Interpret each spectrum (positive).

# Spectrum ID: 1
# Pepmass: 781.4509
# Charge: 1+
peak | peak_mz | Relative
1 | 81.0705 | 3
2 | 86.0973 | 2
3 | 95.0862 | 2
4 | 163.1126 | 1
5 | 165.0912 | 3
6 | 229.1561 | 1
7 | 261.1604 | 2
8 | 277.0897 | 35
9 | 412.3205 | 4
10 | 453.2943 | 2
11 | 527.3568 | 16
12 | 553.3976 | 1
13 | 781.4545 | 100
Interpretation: By mass alone: 95.0862 C7H11+, 81.0705 C6H9+. Formula: undetermined. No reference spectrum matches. RT = 9.3 min

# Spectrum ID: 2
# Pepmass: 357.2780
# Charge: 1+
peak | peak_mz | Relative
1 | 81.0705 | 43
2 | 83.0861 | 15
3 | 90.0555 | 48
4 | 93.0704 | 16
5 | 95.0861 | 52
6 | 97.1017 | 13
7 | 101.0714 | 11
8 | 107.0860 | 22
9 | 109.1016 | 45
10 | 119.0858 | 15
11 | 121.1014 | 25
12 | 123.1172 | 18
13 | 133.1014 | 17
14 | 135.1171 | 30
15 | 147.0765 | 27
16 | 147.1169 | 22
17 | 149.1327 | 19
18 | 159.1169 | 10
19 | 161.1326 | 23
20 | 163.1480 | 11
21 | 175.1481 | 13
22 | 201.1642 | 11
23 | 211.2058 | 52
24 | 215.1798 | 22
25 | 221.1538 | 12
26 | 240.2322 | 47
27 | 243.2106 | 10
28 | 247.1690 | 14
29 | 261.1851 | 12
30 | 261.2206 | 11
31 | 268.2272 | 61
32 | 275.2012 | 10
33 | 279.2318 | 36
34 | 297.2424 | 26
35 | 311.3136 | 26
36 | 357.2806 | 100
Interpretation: Tentative composition C24H37O2+. Confidence 0.88. RT = 9.3 min.
Assigned peaks: 357.2806 precursor | 279.2318 C18H31O2+ loss of C6H6 | 275.2012 C18H27O2+ loss of C6H10 | 261.2206 C18H29O+ loss of C6H8O | 261.1851 C17H25O2+ loss of C7H12 | 247.1690 C16H23O2+ | 243.2106 C18H27+ | 221.1538 C14H21O2+ | 215.1798 C16H23+ | 211.2058 C14H27O+ | 201.1642 C15H21+ | 175.1481 C13H19+ | 163.1480 C12H19+ | 161.1326 C12H17+ | 159.1169 C12H15+ | 149.1327 C11H17+ | 147.1169 C11H15+ | 135.1171 C10H15+ | 133.1014 C10H13+ | 123.1172 C9H15+ | 121.1014 C9H13+ | 119.0858 C9H11+ | 109.1016 C8H13+ | 107.0860 C8H11+ | 97.1017 C7H13+ | 95.0861 C7H11+ | 93.0704 C7H9+ | 83.0861 C6H11+ | 81.0705 C6H9+

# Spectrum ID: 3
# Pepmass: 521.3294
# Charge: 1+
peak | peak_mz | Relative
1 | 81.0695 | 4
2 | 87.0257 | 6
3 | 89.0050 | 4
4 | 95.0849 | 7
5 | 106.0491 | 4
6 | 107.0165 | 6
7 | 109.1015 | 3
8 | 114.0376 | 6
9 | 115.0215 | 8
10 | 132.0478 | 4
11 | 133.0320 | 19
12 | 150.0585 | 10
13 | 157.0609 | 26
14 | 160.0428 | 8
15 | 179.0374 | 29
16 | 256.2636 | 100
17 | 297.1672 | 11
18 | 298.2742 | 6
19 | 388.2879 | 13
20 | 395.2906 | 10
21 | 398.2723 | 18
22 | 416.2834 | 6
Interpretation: By mass alone: 157.0609 C6H9N2O3+, 95.0849 C7H11+. Formula: undetermined. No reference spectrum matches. RT = 9.3 min

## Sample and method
Source: Mus musculus
MS platform: Q Exactive
Preparation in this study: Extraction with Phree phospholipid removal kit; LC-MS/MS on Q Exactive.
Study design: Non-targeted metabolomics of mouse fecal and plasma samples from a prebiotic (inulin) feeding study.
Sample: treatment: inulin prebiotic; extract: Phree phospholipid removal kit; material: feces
Dataset: Plasma and Fecal Samples
Accession: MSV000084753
